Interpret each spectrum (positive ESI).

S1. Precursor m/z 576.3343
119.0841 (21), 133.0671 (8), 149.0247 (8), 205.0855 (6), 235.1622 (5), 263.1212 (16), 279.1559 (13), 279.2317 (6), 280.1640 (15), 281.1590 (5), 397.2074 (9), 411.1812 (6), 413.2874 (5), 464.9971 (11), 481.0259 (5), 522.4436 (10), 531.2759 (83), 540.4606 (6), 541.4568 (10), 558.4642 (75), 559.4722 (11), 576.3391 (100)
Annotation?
Losses from the precursor: C2H7N to 531.2759. RT 3.0 min.

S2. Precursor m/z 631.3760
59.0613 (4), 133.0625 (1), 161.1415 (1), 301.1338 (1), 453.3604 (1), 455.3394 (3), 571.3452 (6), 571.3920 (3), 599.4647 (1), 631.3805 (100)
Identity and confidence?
Losses from the precursor: C6H8O6 to 455.3394. Small ions: 59.0613 C2H7N2+. RT 3.1 min.

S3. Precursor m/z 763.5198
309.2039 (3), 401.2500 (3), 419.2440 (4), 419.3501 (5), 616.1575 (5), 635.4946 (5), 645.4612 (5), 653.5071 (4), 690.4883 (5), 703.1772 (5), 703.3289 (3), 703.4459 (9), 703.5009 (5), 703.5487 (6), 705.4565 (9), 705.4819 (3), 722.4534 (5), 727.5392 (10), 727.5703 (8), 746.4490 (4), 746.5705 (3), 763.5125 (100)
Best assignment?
Losses from the precursor: HCl to 727.5392. RT 3.3 min.

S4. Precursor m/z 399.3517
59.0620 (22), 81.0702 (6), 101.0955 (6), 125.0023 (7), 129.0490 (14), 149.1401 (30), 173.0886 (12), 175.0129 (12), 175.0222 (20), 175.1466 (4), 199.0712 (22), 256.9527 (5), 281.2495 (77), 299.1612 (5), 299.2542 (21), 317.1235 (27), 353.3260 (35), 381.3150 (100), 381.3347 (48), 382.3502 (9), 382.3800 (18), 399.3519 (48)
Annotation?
Small ions: 149.1401 C5H17N4O+, 81.0702 C6H9+. RT 3.3 min.

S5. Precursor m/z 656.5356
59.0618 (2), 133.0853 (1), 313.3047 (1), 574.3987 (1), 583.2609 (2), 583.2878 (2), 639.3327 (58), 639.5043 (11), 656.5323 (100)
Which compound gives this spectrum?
Best ion formula, uncertain: C34H74NO10+. This scan alone may not settle the call. RT 3.3 min.

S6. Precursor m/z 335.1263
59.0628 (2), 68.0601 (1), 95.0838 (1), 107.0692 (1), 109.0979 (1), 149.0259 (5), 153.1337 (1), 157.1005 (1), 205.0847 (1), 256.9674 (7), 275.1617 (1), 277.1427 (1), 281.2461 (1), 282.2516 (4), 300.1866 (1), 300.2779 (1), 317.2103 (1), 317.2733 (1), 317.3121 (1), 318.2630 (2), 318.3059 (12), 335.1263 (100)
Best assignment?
Composition C19H20NaO4+; not identified further. Another ion of the same compound would help confirm this. RT 3.3 min.

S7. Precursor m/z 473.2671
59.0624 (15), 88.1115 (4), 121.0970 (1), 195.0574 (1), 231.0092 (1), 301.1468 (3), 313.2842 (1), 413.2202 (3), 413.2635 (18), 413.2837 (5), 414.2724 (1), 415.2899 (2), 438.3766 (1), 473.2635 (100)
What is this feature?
Small ions: 121.0970 C4H13N2O2+, 88.1115 C5H14N+. RT 3.4 min.

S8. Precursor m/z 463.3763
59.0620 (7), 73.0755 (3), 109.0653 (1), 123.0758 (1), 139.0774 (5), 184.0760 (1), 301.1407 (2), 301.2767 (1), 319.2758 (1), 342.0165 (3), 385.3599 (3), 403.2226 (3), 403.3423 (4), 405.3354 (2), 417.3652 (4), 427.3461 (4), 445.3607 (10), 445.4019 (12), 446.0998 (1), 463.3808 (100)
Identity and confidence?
Small ions: 109.0653 C7H9O+, 73.0755 C3H9N2+. RT 4.3 min.

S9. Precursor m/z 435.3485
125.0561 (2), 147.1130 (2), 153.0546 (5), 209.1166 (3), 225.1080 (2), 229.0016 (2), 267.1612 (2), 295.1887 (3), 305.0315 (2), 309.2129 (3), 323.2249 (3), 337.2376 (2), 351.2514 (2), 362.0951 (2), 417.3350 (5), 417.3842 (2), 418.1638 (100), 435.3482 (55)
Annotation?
Best ion formula, uncertain: C27H47O4+. This scan alone may not settle the call. Much of the strong signal is not assigned to this ion. RT 4.5 min.

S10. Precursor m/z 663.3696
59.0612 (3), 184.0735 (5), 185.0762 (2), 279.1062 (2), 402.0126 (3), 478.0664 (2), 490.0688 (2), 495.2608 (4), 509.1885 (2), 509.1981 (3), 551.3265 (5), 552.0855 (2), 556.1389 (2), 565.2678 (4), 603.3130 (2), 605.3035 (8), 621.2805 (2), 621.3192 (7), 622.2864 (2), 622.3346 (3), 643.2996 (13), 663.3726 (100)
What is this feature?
Losses from the precursor: C3H6 to 621.3192. Small ions: 59.0612 C2H7N2+. RT 4.6 min.

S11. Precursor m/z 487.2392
147.0196 (6, C5H8O3P+), 147.1178 (2), 165.0323 (5), 210.9913 (3), 225.0733 (2), 229.0045 (4), 305.0315 (2), 361.0967 (10, C15H23O6P2+ (loss of C9H18)), 417.1576 (100, C19H31O6P2+ (loss of C5H10)), 487.2364 (55, C24H41O6P2+ precursor)
Annotation?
Likely formula C24H40O6P2 ([M+H]+, ion C24H41O6P2+). Estimated probability 0.78. RT 5.1 min.
Ranked candidates for C24H40O6P2 [M+H]+: CC(C)(C)COP1OCC2(CO1)COP(Oc1ccc(C(C)(C)C)cc1C(C)(C)C)OC2 (in silico) (20%); none of these (80%)

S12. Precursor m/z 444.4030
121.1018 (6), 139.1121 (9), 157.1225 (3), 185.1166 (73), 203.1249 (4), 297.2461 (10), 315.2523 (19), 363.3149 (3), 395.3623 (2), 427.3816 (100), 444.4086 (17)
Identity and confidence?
Best ion formula, uncertain: C26H54NO4+. Another ion of the same compound would help confirm this. RT 5.5 min.

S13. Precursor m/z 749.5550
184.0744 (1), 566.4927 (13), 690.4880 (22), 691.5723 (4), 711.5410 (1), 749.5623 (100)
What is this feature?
Composition C41H79N2NaO6P+; not identified further. RT 5.5 min.

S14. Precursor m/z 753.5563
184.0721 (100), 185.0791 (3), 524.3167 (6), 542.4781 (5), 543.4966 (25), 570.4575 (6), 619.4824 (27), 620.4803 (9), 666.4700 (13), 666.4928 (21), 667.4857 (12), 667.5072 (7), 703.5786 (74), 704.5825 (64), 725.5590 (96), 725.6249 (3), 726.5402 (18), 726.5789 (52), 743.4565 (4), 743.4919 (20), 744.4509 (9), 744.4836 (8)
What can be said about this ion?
Losses from the precursor: HCN to 726.5402, CO to 725.5590. RT 5.8 min.

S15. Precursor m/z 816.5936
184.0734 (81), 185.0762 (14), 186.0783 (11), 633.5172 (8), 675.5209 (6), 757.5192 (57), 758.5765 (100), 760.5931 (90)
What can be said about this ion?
Best ion formula, uncertain: C46H84NNaO7P+. RT 7.2 min.

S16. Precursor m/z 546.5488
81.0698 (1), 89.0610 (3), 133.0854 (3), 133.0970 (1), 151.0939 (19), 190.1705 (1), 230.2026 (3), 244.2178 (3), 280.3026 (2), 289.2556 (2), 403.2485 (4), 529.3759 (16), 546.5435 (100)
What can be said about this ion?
Small ions: 133.0970 C5H13N2O2+, 81.0698 C6H9+. RT 8.0 min.

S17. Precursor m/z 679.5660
59.0614 (9), 161.1295 (3), 257.2278 (7, C19H29+), 275.1987 (3), 287.2760 (8), 293.2113 (22, C18H29O3+), 311.2234 (18, C18H31O4+), 369.3521 (100, C27H45+), 370.3553 (6), 455.1875 (4), 511.2445 (6), 567.2996 (5), 581.5413 (6), 621.6317 (4), 644.5676 (9), 644.5926 (3), 644.6284 (4), 661.5519 (8, C45H73O3+ (loss of H2O)), 661.6588 (6), 661.6768 (3), 662.6887 (3), 679.5683 (74, C45H75O4+ precursor)
Which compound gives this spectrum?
Best ion formula, uncertain: C45H75O4+. Another ion of the same compound would help confirm this. Estimated probability 0.76. RT 8.8 min.

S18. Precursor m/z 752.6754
88.1122 (78), 89.1146 (10), 102.1283 (28), 103.0887 (7), 361.2722 (12, C23H37O3+), 392.2941 (8), 479.3661 (9), 493.4221 (7, C31H57O4+), 521.4663 (23), 523.4813 (15), 549.4892 (100, C35H65O4+), 575.5132 (6), 577.5244 (8), 611.5363 (8), 632.6202 (16), 632.6575 (8), 633.6378 (20), 651.6183 (23), 663.5112 (6), 703.6826 (6), 717.5963 (11), 750.1614 (11)
Best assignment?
Best ion formula, uncertain: C46H90NO6+. This scan alone may not settle the call. Estimated probability 0.80. RT 8.8 min.

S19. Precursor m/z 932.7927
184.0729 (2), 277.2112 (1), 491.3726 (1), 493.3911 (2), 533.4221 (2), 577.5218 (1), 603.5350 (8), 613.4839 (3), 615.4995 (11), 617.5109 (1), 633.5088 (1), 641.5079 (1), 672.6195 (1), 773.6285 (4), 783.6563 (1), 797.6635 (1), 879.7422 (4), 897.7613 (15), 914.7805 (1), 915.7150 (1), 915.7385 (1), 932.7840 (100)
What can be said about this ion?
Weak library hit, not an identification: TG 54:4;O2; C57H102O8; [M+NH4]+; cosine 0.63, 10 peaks. RT 8.9 min.

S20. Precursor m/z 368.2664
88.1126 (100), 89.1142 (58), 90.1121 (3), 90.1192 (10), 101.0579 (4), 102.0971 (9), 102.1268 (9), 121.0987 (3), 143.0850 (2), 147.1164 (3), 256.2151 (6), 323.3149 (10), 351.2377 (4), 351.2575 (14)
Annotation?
Small ions: 102.1268 C6H16N+, 88.1126 C5H14N+. RT 8.9 min.

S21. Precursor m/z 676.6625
264.2695 (17, C18H34N+), 282.2779 (2), 290.2852 (2), 292.2985 (9, C20H38N+), 640.6218 (2), 640.6458 (6), 658.6519 (100, C44H84NO2+ (loss of H2O)), 672.6304 (10)
Identity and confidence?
Tentatively the lipid Cer 44:2;O2 (C44H85NO3, [M+H]+). Estimated probability 0.57. RT 8.9 min.

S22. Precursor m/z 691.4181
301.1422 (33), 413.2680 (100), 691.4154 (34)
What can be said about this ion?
Composition C40H60NaO8+; not identified further. This scan alone may not settle the call. Estimated probability 0.92. RT 9.2 min.

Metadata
This injection: run type: pooled QC; method: reversed-phase LC-MS positive mode QTOF
Title: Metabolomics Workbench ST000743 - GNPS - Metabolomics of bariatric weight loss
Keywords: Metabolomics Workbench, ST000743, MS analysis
